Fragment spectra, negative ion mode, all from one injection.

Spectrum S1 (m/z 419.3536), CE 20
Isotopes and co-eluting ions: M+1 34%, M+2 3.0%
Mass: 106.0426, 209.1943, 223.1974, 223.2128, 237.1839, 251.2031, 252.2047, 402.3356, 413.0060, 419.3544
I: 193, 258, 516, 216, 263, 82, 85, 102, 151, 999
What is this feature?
Tentative composition C27H47O3-. tR 6.4 min.

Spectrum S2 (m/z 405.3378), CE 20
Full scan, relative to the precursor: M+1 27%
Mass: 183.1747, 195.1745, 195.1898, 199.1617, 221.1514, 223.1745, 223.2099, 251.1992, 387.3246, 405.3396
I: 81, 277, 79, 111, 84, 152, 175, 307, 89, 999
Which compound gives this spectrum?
Tentative composition C26H45O3-. tR 6.4 min.

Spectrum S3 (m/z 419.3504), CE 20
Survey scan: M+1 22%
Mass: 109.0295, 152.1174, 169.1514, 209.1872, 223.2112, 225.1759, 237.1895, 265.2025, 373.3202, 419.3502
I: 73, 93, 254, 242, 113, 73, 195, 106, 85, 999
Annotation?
Tentative composition C27H47O3-. A better scan would help confirm this. tR 6.5 min.

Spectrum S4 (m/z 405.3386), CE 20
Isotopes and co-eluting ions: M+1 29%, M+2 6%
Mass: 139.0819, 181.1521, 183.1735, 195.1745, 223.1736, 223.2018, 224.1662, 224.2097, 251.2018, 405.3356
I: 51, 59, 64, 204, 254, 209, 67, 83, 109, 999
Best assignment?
Tentative composition C26H45O3-. A better scan would help confirm this. tR 6.4 min.

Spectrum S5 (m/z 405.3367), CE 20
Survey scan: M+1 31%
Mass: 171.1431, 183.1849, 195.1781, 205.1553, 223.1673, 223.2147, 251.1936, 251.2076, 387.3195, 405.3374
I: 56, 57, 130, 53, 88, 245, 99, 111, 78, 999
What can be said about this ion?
Tentative composition C26H45O3-. A better scan would help confirm this. tR 6.4 min.

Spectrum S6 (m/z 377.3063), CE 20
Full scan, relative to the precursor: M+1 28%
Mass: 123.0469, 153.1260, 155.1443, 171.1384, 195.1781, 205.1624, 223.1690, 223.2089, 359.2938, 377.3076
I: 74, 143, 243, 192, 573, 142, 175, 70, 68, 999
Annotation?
Tentative composition C24H41O3-. A better scan would help confirm this. tR 6.4 min.

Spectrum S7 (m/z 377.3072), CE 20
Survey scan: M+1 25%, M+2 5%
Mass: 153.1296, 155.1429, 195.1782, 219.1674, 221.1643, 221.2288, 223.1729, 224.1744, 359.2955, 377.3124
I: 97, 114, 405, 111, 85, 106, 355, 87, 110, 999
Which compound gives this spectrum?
Neutral losses: H2O to 359.2955. No formula scored well. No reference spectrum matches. tR 6.4 min.

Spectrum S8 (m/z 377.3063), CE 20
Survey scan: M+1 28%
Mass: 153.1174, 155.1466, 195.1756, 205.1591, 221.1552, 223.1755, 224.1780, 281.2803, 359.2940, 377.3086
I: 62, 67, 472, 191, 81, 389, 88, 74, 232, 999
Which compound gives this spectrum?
Neutral losses: H2O to 359.2940. No formula scored well. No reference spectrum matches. tR 6.5 min.

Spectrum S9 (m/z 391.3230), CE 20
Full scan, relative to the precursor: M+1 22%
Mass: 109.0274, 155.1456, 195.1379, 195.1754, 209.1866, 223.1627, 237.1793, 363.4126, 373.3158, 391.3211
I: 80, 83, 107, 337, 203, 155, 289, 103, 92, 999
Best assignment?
Tentative composition C25H43O3-. A better scan would help confirm this. tR 6.4 min.

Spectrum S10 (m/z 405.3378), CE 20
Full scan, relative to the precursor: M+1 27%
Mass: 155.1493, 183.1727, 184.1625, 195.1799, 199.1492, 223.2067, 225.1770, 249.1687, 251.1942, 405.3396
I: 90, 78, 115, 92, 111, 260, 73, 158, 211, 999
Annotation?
Tentative composition C26H45O3-. tR 6.4 min.

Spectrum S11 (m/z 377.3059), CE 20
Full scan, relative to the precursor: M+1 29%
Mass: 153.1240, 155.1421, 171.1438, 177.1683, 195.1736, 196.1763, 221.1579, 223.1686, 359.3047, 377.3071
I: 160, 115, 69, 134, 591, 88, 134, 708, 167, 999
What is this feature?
Tentative composition C24H41O3-. A better scan would help confirm this. tR 6.4 min.

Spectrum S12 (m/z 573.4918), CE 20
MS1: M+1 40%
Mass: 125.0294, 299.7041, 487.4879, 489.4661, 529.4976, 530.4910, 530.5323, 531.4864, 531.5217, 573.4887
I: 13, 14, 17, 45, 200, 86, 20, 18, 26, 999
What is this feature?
C37H65O4-; most likely C37H66O4 as [M-H]-. No structure assigned. A better scan would help confirm this. Confidence 0.89. tR 6.4 min.
Candidates for C37H66O4 [M-H]-, with the chance of each: CCCCCCCCCCCCCCCCCCCCCCCCCCCCCCC(=O)c1c(O)cc(O)cc1O (in silico) (0.14); none of these (0.86)
Peak formulas, by exact mass: 573.4887: precursor; 529.4976: C36H65O2- (CO2 lost); 489.4661: C33H61O2- (C4H4O2 lost); 487.4879: C34H63O- (C3H2O3 lost)

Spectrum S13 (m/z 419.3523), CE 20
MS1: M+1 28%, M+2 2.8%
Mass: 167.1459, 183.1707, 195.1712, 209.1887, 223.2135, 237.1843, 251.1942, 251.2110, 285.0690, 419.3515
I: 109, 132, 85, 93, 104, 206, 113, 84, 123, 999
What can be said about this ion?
Tentative composition C27H47O3-. tR 6.4 min.

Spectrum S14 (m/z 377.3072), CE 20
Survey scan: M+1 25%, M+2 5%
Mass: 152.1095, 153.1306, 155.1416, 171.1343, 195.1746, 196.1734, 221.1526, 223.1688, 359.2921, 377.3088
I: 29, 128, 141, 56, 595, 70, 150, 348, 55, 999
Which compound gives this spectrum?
Tentative formulas, best first: C24H41O3- 0.50. If C24H41O3-: fragments: 223.1688 C14H23O2-, 195.1746 C13H23O-. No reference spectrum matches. tR 6.4 min.

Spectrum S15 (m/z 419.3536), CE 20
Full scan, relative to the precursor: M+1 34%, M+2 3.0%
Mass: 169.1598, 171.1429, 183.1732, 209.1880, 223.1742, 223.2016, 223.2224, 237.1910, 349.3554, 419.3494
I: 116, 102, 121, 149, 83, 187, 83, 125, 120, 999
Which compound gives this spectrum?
Tentative composition C27H47O3-. tR 6.4 min.

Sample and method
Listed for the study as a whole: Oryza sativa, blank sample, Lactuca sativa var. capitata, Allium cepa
Mass spectrometer: Waters Xevo G2 Q-Tof
Run details: organism: Houttuynia cordata; tissue: shoot system
Data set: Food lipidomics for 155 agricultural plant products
